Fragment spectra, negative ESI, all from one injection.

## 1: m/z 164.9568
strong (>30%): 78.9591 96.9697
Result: Tentatively dihydroxymethyl dihydrogen phosphate, O=P(O)(O)OC(O)O or a related isomer (CH5O6P, [M+Na-2H]-). Another ion of the same compound would help confirm this. Eluted at 3.3 min. Energy setting: 60.

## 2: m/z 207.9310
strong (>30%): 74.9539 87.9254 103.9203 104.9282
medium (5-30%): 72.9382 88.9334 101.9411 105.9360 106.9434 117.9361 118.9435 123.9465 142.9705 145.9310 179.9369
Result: Likely inorganic or metal-containing ion. Eluted at 3.3 min. Energy setting: 60.

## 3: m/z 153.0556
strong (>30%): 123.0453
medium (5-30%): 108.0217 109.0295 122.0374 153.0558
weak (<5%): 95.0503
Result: Precursor loses CH2O to 123.0453. Assigned ions: 123.0453 C7H7O2-, 109.0295 C6H5O2-, 95.0503 C6H7O-. [M-H]- of C8H10O3; best candidate, uncertain: Hydroxytyrosol, OCCc1ccc(O)c(O)c1. Class: Phenols. Eluted at 3.3 min. Energy setting: 60.
Chance of each structure for C8H10O3 [M-H]-: Hydroxytyrosol, OCCc1ccc(O)c(O)c1, p=68%; 5-hydroxy-2-oxabicyclo[3.3.1]non-7-en-6-one, O=C1C=CC2CC1(O)CCO2, p=6%; 4-hydroxy-4-(2-hydroxyethyl)cyclohexa-2,5-dien-1-one, O=C1C=CC(O)(CCO)C=C1, p=4%; something else, p=22%

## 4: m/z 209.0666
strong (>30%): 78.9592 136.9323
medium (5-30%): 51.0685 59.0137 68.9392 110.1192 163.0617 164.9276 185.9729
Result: Precursor loses CH2O2 to 163.0617. Assigned ions: 163.0617 C6H11O5-, 59.0137 C2H3O2-. Composition C7H13O7-; not identified further. Much of the strong signal is not assigned to this ion. Eluted at 3.3 min. Energy setting: 60.

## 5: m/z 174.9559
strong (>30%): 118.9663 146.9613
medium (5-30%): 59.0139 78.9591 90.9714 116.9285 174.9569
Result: Likely inorganic or metal-containing ion. Eluted at 3.4 min. Energy setting: 60.

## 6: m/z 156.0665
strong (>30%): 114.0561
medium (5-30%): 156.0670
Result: Precursor loses C2H2O to 114.0561. C7H10NO3-; most likely C7H11NO3 as [M-H]-. No structure assigned. This scan alone may not settle the call. Eluted at 3.4 min. Energy setting: 60.
Chance of each structure for C7H11NO3 [M-H]-: N-acetylproline, CC(=O)N1CCCC1C(=O)O, p=44%; something else, p=56%

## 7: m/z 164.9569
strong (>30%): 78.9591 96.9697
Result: Tentatively dihydroxymethyl dihydrogen phosphate, O=P(O)(O)OC(O)O or a related isomer (CH5O6P, [M+Na-2H]-). Another ion of the same compound would help confirm this. Eluted at 3.4 min. Energy setting: 60.

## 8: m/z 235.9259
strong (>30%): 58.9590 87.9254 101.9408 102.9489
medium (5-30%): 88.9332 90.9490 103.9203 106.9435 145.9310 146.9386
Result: Likely inorganic or metal-containing ion. Eluted at 3.4 min. Energy setting: 60.

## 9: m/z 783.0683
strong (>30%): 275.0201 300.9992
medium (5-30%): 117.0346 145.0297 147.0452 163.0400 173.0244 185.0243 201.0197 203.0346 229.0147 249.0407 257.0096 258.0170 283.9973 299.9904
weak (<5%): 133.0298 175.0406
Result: Peaks explained: 275.0201 C13H7O7-, 203.0346 C11H7O4-, 145.0297 C9H5O2-, 117.0346 C8H5O-. Tentatively O=C1OC2C(O)OC3COC(=O)c4cc(O)c(O)c(O)c4-c4c(cc(O)c(O)c4O)C(=O)OC3C2OC(=O)c2cc(O)c(O)c(O)c2-c2cc1c(O)c(O)c2O or a related isomer (C34H24O22, [M-H]-). Class: Tannins. Eluted at 3.5 min. Energy setting: 60.
Chance of each structure for C34H24O22 [M-H]-: Pedunculagin, O=C1OCC2OC(O)C3OC(=O)c4cc(O)c(O)c(O)c4-c4c(cc(O)c(O)c4O)C(=O)OC3C2OC(=O)c2cc(O)c(O)c(O)c2-c2c1cc(O)c(O)c2O, p=35%; O=C1OCC2OC(O)C3OC(=O)c4cc(O)c(O)c(O)c4-c4c(cc(O)c(O)c4O)C(=O)OC2C3OC(=O)c2cc(O)c(O)c(O)c2-c2c1cc(O)c(O)c2O, p=5%; O=C1OC2C(O)OC3COC(=O)c4cc(O)c(O)c(O)c4-c4c(cc(O)c(O)c4O)C(=O)OC3C2OC(=O)c2cc(O)c(O)c(O)c2-c2cc1c(O)c(O)c2O, p=4%; O=C1OCC2OC3OC(=O)c4cc(O)c(O)c(O)c4-c4c(cc(O)c(O)c4O)C(=O)OC(C3O)C2OC(=O)c2cc(O)c(O)c(O)c2-c2c1cc(O)c(O)c2O, p=3%; something else, p=53%

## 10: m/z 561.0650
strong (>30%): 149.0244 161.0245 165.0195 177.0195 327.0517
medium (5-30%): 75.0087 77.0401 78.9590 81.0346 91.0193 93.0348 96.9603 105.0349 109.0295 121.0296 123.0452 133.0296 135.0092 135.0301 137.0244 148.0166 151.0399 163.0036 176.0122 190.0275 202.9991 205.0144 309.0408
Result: By mass alone: 151.0399 C8H7O3-, 123.0452 C7H7O2-, 109.0295 C6H5O2-, 81.0346 C5H5O-, 75.0087 C2H3O3-. Eluted at 3.5 min. Energy setting: 60.

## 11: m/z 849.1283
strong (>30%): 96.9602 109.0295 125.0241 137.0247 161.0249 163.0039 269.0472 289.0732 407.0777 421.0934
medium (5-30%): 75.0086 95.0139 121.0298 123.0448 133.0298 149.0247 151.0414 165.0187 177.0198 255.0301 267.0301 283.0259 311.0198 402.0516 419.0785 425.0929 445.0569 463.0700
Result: By mass alone: 125.0241 C6H5O3-, 123.0448 C7H7O2-, 109.0295 C6H5O2-, 95.0139 C5H3O2-, 75.0086 C2H3O3-. Eluted at 3.6 min. Energy setting: 60.

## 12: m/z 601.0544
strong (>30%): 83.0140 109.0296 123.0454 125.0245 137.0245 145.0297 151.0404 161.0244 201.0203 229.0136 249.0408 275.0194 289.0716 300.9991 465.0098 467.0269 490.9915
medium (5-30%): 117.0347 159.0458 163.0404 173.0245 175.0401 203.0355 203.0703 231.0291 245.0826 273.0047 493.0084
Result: By mass alone: 125.0245 C6H5O3-, 123.0454 C7H7O2-, 109.0296 C6H5O2-, 83.0140 C4H3O2-. Eluted at 3.6 min. Energy setting: 60.

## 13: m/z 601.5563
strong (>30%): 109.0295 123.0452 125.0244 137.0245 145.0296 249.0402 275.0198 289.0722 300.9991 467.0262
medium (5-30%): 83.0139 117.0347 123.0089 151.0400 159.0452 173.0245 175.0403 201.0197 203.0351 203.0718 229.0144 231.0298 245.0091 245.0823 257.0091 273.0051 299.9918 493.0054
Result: By mass alone: 125.0244 C6H5O3-, 123.0452 C7H7O2-, 109.0295 C6H5O2-, 83.0139 C4H3O2-. Eluted at 3.6 min. Energy setting: 60.

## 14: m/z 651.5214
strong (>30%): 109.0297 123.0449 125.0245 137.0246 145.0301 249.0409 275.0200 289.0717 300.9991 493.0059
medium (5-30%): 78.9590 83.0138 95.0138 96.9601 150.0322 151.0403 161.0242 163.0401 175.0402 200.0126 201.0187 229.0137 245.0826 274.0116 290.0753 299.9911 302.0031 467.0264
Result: By mass alone: 125.0245 C6H5O3-, 123.0449 C7H7O2-, 109.0297 C6H5O2-, 95.0138 C5H3O2-, 83.0138 C4H3O2-. The spectrum may be mixed. Eluted at 3.6 min. Energy setting: 60.

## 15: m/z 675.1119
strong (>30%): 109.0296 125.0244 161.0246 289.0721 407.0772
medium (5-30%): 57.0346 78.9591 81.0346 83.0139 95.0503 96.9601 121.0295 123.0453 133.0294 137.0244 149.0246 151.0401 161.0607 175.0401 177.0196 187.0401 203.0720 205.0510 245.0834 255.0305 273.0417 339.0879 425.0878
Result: By mass alone: 125.0244 C6H5O3-, 123.0453 C7H7O2-, 109.0296 C6H5O2-, 83.0139 C4H3O2-, 57.0346 C3H5O-. Formula candidates: C31H28ClO15- (score 0.09, explains 92%). Eluted at 3.6 min. Energy setting: 60.

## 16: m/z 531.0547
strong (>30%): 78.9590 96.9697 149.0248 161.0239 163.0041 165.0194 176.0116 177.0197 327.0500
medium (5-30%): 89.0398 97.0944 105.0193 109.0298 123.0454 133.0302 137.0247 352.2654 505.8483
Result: Tentatively 3,4-di-O-galloylquinic acid, O=C(OC1CC(O)(C(=O)O)CC(O)C1OC(=O)c1cc(O)c(O)c(O)c1)c1cc(O)c(O)c(O)c1 or a related isomer (C21H20O14, [M+Cl]-). Another ion of the same compound would help confirm this. Eluted at 3.7 min. Energy setting: 60.

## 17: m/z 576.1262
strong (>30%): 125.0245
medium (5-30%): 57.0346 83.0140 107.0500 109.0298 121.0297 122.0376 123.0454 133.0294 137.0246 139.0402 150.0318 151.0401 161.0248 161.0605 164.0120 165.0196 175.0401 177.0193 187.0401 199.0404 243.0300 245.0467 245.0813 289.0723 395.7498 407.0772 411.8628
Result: By mass alone: 125.0245 C6H5O3-, 123.0454 C7H7O2-, 109.0298 C6H5O2-, 83.0140 C4H3O2-, 57.0346 C3H5O-. Eluted at 3.7 min. Energy setting: 60.

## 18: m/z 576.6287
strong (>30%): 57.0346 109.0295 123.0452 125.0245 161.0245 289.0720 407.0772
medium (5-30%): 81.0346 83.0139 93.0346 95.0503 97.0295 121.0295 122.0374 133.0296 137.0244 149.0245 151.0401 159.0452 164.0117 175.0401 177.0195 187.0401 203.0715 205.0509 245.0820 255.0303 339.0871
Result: By mass alone: 125.0245 C6H5O3-, 123.0452 C7H7O2-, 109.0295 C6H5O2-, 83.0139 C4H3O2-, 57.0346 C3H5O-. Eluted at 3.8 min. Energy setting: 60.

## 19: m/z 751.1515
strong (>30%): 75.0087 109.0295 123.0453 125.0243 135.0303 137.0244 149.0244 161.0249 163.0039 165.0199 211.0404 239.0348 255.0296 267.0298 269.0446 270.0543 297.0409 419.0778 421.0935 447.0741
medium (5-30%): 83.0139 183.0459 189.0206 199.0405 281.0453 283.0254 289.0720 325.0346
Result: Assigned ions: 421.0935 C23H17O8-, 419.0778 C23H15O8-, 137.0244 C7H5O3-, 109.0295 C6H5O2-. C36H31O18-; most likely C36H32O18 as [M-H]-. No structure assigned. Eluted at 3.8 min. Energy setting: 60.

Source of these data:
Species: Quercus ilex
Mass spectrometer: Thermo Q Exactive Orbitrap
Study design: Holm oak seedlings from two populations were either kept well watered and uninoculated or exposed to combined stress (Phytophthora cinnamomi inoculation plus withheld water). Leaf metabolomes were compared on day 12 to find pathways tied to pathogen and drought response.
Method: negative mode
Time: day 12
Material: leaf
Treatment: control (watered, not inoculated)
Sample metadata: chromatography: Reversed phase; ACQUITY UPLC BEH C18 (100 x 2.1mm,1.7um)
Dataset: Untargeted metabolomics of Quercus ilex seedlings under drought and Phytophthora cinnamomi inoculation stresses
